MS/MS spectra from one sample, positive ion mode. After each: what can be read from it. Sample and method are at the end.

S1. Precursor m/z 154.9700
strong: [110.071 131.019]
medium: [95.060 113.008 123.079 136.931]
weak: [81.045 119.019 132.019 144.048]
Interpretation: Not annotated. Retention 14 s.

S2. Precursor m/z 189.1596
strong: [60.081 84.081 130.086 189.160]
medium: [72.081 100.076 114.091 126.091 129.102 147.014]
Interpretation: Composition C9H21N2O2+; not identified further. A better scan would help confirm this. Retention 18 s.

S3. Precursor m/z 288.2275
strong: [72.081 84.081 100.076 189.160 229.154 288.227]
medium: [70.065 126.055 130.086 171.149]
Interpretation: Best ion formula, uncertain: C14H30N3O3+. Retention 18 s.

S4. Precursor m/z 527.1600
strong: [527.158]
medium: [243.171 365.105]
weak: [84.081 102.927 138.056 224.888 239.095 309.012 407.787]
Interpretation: Fragments with one fitting formula: 138.056 C7H8NO2+, 84.081 C5H10N+. Commonly read as 84.081 (lysine or pipecolate immonium), though other structures fit. Retention 19 s.

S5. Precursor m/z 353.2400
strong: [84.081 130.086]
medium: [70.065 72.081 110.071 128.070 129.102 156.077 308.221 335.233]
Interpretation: Candidate ion formulas, none certain: C14H33N4O6+, score 0.22. Fragments with one fitting formula: 130.086 C6H12NO2+, 110.071 C5H8N3+, 84.081 C5H10N+. Commonly read as 110.071 (histidine immonium), 84.081 (lysine or pipecolate immonium), though other structures fit. Retention 27 s.

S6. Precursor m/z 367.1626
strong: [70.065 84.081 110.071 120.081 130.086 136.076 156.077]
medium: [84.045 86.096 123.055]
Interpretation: Ion C16H23N4O6+, likely [M+H]+ of C16H22N4O6; structure open. Retention 28 s.
Ranked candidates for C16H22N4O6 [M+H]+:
- 6% Phe-Ser-Asn, NC(=O)CC(NC(=O)C(CO)NC(=O)C(N)Cc1ccccc1)C(=O)O
- 4% Ser-Phe-Asn, NC(=O)CC(NC(=O)C(Cc1ccccc1)NC(=O)C(N)CO)C(=O)O
- 3% Asn-Phe-Ser, NC(=O)CC(N)C(=O)NC(Cc1ccccc1)C(=O)NC(CO)C(=O)O
- 87% other

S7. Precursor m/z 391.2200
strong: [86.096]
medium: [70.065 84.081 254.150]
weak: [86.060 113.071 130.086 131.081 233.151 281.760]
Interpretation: Candidate ion formulas, none certain: C19H32N2NaO5+, score 0.19. Fragments with one fitting formula: 86.096 C5H12N+, 84.081 C5H10N+, 70.065 C4H8N+. Commonly read as 86.096 (leucine or isoleucine immonium), 70.065 (proline immonium), though other structures fit. Retention 35 s.

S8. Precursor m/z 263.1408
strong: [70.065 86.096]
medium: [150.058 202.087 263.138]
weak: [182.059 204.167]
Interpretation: Ion C11H23N2O3S+, likely [M+H]+ of C11H22N2O3S; structure open. Retention 72 s.
Ranked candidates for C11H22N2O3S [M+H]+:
- 17% Leu-met, CSCCC(NC(=O)C(N)CC(C)C)C(=O)O
- 7% H-Ile-Met-OH, CCC(C)C(N)C(=O)NC(CCSC)C(=O)O
- 76% other

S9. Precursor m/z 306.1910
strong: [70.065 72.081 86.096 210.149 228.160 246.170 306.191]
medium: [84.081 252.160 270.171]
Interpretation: Ion C14H28NO6+, likely [M+H]+ of C14H27NO6; structure open. Retention 137 s.

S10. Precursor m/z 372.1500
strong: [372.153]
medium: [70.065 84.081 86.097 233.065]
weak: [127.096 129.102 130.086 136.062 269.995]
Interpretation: Fragments with one fitting formula: 86.097 C5H12N+, 84.081 C5H10N+, 70.065 C4H8N+. Commonly read as 86.097 (leucine or isoleucine immonium), 84.081 (lysine or pipecolate immonium), 70.065 (proline immonium), though other structures fit. Retention 144 s.

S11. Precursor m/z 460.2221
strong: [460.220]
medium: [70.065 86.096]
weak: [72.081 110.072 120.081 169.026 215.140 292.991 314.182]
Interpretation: Fragments with one fitting formula: 86.096 C5H12N+, 72.081 C4H10N+, 70.065 C4H8N+. Commonly read as 86.096 (leucine or isoleucine immonium), 70.065 (proline immonium), though other structures fit. Retention 176 s.

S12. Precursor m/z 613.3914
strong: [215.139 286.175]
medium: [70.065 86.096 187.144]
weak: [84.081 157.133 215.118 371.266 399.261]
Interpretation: [M+H]+ of C29H52N6O8; a weak lead is CCC(C)C(NC(=O)C(N)C(C)O)C(=O)NC(CC(C)C)C(=O)NC(C)C(=O)N1CCCC1C(=O)NC(C(=O)O)C(C)C or something close to it. Retention 202 s.

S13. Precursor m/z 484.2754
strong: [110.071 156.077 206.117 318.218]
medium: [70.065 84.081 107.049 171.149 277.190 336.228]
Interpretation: Candidate ion formulas, none certain: C22H38N5O7+, score 0.21. Fragments with one fitting formula: 156.077 C6H10N3O2+, 110.071 C5H8N3+, 84.081 C5H10N+. Commonly read as 110.071 (histidine immonium), though other structures fit. Retention 203 s.

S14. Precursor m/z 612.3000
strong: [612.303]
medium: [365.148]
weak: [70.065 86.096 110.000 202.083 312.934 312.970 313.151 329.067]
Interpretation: Fragments with one fitting formula: 86.096 C5H12N+, 70.065 C4H8N+. Commonly read as 86.096 (leucine or isoleucine immonium), 70.065 (proline immonium), though other structures fit. Retention 234 s.

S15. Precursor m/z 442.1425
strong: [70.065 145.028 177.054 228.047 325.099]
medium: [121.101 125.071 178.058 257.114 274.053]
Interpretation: Candidate ion formulas, none certain: C22H24N3O5S+, score 0.77. The first would be C22H23N3O5S as [M+H]+. Fragments with one fitting formula: 125.071 C6H9N2O+, 121.101 C9H13+, 70.065 C4H8N+. Commonly read as 70.065 (proline immonium), though other structures fit. Retention 247 s.

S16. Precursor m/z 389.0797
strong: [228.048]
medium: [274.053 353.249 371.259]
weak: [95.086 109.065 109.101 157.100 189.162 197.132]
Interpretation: Candidate ion formulas, none certain: C18H17N2O6S+, score 0.72. The first would be C18H16N2O6S as [M+H]+. Retention 249 s.

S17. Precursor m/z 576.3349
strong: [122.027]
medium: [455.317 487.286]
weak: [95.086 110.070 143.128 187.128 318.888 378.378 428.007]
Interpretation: Candidate ion formulas, none certain: C32H50NO6S+, score 0.58. Fragments with one fitting formula: 95.086 C7H11+. Retention 268 s.

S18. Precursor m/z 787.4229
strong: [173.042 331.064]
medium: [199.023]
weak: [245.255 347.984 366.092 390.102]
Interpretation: [M+Na]+ of C41H64O13; probably Momordin Ic, CC1(C)CCC2(C(=O)O)CCC3(C)C(=CCC4C5(C)CCC(OC6OC(C(=O)O)C(O)C(OC7OCC(O)C(O)C7O)C6O)C(C)(C)C5CCC43C)C2C1 or a near isomer. Retention 341 s.
Ranked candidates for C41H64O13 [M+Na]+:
- 49% Momordin Ic, CC1(C)CCC2(C(=O)O)CCC3(C)C(=CCC4C5(C)CCC(OC6OC(C(=O)O)C(O)C(OC7OCC(O)C(O)C7O)C6O)C(C)(C)C5CCC43C)C2C1
- 26% Narcissiflorine, CC1(C)CCC2(C(=O)O)CCC3(C)C(=CCC4C5(C)CCC(OC6OC(C(=O)O)C(OC7OC(CO)C(O)C7O)C(O)C6O)C(C)(C)C5CCC43C)C2C1
- 25% other

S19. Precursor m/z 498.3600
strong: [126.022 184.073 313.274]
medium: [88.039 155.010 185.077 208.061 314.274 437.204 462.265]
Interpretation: Fragments with one fitting formula: 88.039 C3H6NO2+. Retention 372 s.

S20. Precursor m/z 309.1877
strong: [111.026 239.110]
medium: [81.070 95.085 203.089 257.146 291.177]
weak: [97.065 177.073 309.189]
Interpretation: Candidate ion formulas, none certain: C18H29O2S+, score 0.38. Neutral losses: H2O to 291.177. Fragments with one fitting formula: 97.065 C6H9O+, 95.085 C7H11+, 81.070 C6H9+. Retention 380 s.

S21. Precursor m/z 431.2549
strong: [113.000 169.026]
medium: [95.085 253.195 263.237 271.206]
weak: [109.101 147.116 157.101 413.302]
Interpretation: Candidate ion formulas, none certain: C22H40O6P+, score 0.61. The first would be C22H39O6P as [M+H]+. Fragments with one fitting formula: 147.116 C11H15+, 109.101 C8H13+, 95.085 C7H11+. Retention 402 s.

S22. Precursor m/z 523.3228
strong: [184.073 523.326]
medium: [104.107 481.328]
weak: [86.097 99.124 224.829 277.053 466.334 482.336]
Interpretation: Fragments with one fitting formula: 104.107 C5H14NO+, 86.097 C5H12N+. Retention 412 s.

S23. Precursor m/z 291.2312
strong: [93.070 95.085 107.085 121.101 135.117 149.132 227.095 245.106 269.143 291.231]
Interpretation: Composition C19H31O2+; not identified further. Class: Fatty Acyls. Retention 418 s.

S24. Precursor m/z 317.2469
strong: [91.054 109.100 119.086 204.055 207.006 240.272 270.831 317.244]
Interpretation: Best ion formula, uncertain: C21H33O2+. Another ion of the same compound would help confirm this. Retention 449 s.

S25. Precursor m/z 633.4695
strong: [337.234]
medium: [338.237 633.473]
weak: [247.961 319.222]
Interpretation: Ion C36H66NaO7+, likely [M+Na]+ of C36H66O7; structure open. Retention 454 s.
Ranked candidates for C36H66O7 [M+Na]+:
- 6% CCCCCC=CCC(O)C(O)CCCCCCCC(=O)OC(CCCCCCCC(=O)O)C(O)CC=CCCCCC (in silico)
- 3% CCCCCC=CCC(O)C(O)CCCCCCCC(=O)OC(CC=CCCCCC)C(O)CCCCCCCC(=O)O (in silico)
- 3% CCCCCCC(O)CC=CCCCCCCC(O)C(=O)OC(CCCCCCC=CCC(O)CCCCCC)C(=O)O (in silico)
- 88% other

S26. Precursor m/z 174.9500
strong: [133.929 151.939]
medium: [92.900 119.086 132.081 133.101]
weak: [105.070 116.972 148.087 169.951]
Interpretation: Likely inorganic or metal-containing ion. Retention 483 s.

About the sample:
Source: Mus musculus
MS platform: Q Exactive
Time: post stress
Strain: C57BL/6N
Method: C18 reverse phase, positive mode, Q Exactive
Extract: methanol-water (1:1)
Treatment: MV
Material: stool
Latitude and longitude as deposited: 42.06 N, 87.67 W
Sleep: ad libitum
Project: ONR Primary - Stool
